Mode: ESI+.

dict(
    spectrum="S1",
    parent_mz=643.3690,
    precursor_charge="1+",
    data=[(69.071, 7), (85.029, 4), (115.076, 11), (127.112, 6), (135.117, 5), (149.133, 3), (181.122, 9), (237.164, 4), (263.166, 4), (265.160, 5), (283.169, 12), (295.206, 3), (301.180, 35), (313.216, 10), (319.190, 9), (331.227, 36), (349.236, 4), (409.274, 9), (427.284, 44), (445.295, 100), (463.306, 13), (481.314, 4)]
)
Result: Ion C33H55O12+, likely [M+H]+ of C33H54O12; structure open. Elutes at 376 s.
Peaks: m/z 69.071 C5H9+; m/z 115.076 C6H11O2+; m/z 127.112 C8H15O+; m/z 135.117 C10H15+; m/z 181.122 C11H17O2+; m/z 265.160 C19H21O+; m/z 283.169 C19H23O2+; m/z 301.180 C19H25O3+; m/z 313.216 C21H29O2+; m/z 319.190 C19H27O4+; m/z 331.227 C21H31O3+; m/z 445.295 C27H41O5+; m/z 463.306 C27H43O6+

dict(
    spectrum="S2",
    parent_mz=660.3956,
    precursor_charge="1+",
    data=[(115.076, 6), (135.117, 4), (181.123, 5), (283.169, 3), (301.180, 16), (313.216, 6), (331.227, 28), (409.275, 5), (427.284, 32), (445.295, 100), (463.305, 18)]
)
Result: The ion is C33H58NO12+. Some main peaks are unassigned, so the spectrum may be mixed. Elutes at 377 s.

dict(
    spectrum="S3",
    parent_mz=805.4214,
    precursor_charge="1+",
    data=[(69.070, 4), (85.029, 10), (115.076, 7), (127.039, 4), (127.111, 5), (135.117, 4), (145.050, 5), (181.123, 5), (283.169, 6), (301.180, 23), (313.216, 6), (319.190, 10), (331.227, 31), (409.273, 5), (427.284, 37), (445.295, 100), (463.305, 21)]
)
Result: Ion C39H65O17+, likely [M+H]+ of C39H64O17; structure open. Elutes at 378 s.
Peaks: m/z 85.029 C4H5O2+; m/z 115.076 C6H11O2+; m/z 127.039 C6H7O3+; m/z 127.111 C8H15O+; m/z 145.050 C6H9O4+; m/z 181.123 C11H17O2+; m/z 283.169 C19H23O2+; m/z 301.180 C19H25O3+; m/z 313.216 C21H29O2+; m/z 319.190 C19H27O4+; m/z 331.227 C21H31O3+; m/z 409.273 C27H37O3+; m/z 427.284 C27H39O4+; m/z 445.295 C27H41O5+; m/z 463.305 C27H43O6+

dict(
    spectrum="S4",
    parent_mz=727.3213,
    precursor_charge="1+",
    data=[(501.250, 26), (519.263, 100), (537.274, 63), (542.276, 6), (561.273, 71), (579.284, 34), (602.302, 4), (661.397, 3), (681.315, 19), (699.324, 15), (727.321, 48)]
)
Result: Precursor loses CH2O2 to 681.315. Formula candidates: C39H48N2NaO10+ (82% of fragment height); C35H52ClN2O12+ (87% of fragment height). Elutes at 379 s.

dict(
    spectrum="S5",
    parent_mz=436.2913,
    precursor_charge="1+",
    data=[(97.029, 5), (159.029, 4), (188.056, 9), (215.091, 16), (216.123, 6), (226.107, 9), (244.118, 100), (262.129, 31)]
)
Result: Formula candidates: C21H42NO8+ (59% of fragment height). Elutes at 382 s.

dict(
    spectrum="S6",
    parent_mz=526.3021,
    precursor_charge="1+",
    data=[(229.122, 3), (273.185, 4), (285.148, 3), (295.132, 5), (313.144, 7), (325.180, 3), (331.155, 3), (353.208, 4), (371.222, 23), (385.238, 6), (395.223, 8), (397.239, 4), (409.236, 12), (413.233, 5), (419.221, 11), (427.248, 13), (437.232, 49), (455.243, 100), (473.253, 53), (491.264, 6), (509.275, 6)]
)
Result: [M+NH4]+ of C27H40O9; probably C=C1CCC2(OC1)OC1CC3C4C(=O)C(O)C5(O)C(O)C(O)C(O)C(O)C5(C)C4CCC3(C)C1C2C or a near isomer. Elutes at 390 s.
Ranked candidates for C27H40O9 [M+NH4]+: C=C1CCC2(OC1)OC1CC3C4C(=O)C(O)C5(O)C(O)C(O)C(O)C(O)C5(C)C4CCC3(C)C1C2C 26%; none of these 74%
Peaks: m/z 273.185 C18H25O2+; m/z 385.238 C24H33O4+; m/z 395.223 C25H31O4+; m/z 397.239 C25H33O4+; m/z 413.233 C25H33O5+; m/z 427.248 C26H35O5+ (CH9NO4 lost); m/z 437.232 C27H33O5+ (H11NO4 lost); m/z 455.243 C27H35O6+ (H9NO3 lost); m/z 473.253 C27H37O7+ (2 H2O + NH3 lost); m/z 491.264 C27H39O8+ (H2O + NH3 lost); m/z 509.275 C27H41O9+ (NH3 lost)

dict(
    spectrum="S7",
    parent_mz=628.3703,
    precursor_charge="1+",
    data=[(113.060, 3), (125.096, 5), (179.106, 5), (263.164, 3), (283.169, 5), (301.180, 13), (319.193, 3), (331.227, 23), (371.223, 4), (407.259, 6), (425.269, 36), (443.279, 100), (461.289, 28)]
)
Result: Ion C32H54NO11+, likely [M+NH4]+ of C32H50O11; structure open. Some main peaks are unassigned, so the spectrum may be mixed. Elutes at 394 s.

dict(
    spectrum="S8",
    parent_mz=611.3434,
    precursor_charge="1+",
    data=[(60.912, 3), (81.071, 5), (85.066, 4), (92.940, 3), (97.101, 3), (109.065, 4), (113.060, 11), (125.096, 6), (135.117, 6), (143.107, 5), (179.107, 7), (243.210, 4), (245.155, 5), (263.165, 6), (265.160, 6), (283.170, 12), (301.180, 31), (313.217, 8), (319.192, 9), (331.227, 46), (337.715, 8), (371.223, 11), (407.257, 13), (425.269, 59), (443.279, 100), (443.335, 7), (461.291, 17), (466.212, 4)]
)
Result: Ion C32H51O11+, likely [M+H]+ of C32H50O11; structure open. Elutes at 394 s.
Peaks: m/z 81.071 C6H9+; m/z 113.060 C6H9O2+; m/z 125.096 C8H13O+; m/z 135.117 C10H15+; m/z 143.107 C8H15O2+; m/z 179.107 C11H15O2+; m/z 245.155 C16H21O2+; m/z 263.165 C16H23O3+; m/z 283.170 C19H23O2+; m/z 301.180 C19H25O3+; m/z 313.217 C21H29O2+; m/z 331.227 C21H31O3+; m/z 371.223 C23H31O4+; m/z 443.279 C27H39O5+

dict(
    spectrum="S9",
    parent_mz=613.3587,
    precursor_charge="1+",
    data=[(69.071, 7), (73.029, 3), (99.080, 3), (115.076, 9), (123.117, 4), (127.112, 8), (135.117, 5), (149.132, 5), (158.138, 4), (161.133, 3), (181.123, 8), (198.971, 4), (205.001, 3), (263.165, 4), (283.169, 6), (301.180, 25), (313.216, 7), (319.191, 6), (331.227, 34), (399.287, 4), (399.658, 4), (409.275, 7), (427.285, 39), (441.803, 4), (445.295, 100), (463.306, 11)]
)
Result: Ion C32H53O11+, likely [M+H]+ of C32H52O11; structure open. Elutes at 401 s.
Peaks: m/z 69.071 C5H9+; m/z 115.076 C6H11O2+; m/z 127.112 C8H15O+; m/z 135.117 C10H15+; m/z 149.132 C11H17+; m/z 181.123 C11H17O2+; m/z 198.971 C3H3O10+; m/z 283.169 C19H23O2+; m/z 301.180 C19H25O3+; m/z 313.216 C21H29O2+; m/z 319.191 C19H27O4+; m/z 331.227 C21H31O3+; m/z 445.295 C27H41O5+; m/z 463.306 C27H43O6+

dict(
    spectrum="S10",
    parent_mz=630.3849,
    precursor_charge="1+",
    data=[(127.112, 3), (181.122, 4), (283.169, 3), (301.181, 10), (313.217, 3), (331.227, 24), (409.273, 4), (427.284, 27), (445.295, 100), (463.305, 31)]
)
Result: Ion C32H56NO11+, likely [M+NH4]+ of C32H52O11; structure open. Some main peaks are unassigned, so the spectrum may be mixed. Elutes at 403 s.

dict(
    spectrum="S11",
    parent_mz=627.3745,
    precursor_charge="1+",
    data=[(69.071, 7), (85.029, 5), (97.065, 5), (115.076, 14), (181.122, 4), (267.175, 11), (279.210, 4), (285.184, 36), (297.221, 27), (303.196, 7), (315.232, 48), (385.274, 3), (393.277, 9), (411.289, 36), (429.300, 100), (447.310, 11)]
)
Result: Ion C33H55O11+, likely [M+H]+ of C33H54O11; structure open. Elutes at 408 s.
Peaks: m/z 69.071 C5H9+; m/z 85.029 C4H5O2+; m/z 97.065 C6H9O+; m/z 115.076 C6H11O2+; m/z 267.175 C19H23O+; m/z 285.184 C19H25O2+; m/z 297.221 C21H29O+; m/z 303.196 C19H27O3+; m/z 315.232 C21H31O2+; m/z 429.300 C27H41O4+; m/z 447.310 C27H43O5+

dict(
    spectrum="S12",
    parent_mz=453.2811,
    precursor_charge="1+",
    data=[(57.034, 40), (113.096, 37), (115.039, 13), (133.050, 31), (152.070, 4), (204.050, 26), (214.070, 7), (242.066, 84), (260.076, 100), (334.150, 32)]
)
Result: By mass alone: 133.050 C5H9O4+, 115.039 C5H7O3+, 113.096 C7H13O+. Elutes at 432 s.

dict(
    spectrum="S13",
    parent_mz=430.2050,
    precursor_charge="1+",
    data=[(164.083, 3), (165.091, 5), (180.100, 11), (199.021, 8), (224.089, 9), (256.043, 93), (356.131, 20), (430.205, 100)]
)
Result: Formula candidates: C18H33NNaO9+ (83% of fragment height). Top candidate: [M+Na]+ of C18H33NO9. Under C18H33NNaO9+: main product ions: 356.131 C14H23NNaO8+, 256.043 C8H11NNaO7+, 224.089 C9H15NNaO4+, 199.021 C6H8NaO6+, 180.100 C8H15NNaO2+, 165.091 C10H13O2+. Elutes at 433 s.

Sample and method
Organism: Rohdea japonica
Mass spectrometer: Orbitrap Fusion
Setting: botanical garden, adult live plants
Material: leaf
Dataset: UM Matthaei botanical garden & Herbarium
